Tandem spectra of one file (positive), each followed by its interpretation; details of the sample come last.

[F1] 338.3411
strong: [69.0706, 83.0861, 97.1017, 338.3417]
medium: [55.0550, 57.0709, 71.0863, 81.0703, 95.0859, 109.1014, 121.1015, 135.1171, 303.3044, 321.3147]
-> Neutral losses: NH3 to 321.3147, H2O + NH3 to 303.3044. Assigned ions: 97.1017 C7H13+, 95.0859 C7H11+, 83.0861 C6H11+, 81.0703 C6H9+, 71.0863 C5H11+, 69.0706 C5H9+. Tentatively the lipid FA 22:1 amide (C22H43NO, [M+H]+). Elutes at 1108 s.

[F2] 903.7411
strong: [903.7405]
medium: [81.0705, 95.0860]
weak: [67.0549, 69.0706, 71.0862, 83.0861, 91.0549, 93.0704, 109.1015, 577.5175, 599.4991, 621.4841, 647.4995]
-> Fragments with one fitting formula: 95.0860 C7H11+, 83.0861 C6H11+, 81.0705 C6H9+, 69.0706 C5H9+, 67.0549 C5H7+. No formula scored well. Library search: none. Elutes at 1109 s.

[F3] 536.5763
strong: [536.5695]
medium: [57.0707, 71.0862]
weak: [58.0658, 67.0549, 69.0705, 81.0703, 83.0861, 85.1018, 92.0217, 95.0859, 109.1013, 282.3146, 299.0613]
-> Fragments with one fitting formula: 95.0859 C7H11+, 85.1018 C6H13+, 83.0861 C6H11+, 81.0703 C6H9+, 71.0862 C5H11+. No formula scored well. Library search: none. Elutes at 1108 s.

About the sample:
Sample origin: Homo sapiens
Instrument: Q-Exactive MS
Study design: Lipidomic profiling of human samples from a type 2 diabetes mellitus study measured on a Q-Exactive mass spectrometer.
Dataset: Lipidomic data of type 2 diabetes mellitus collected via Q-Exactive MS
Tags: metabolomics
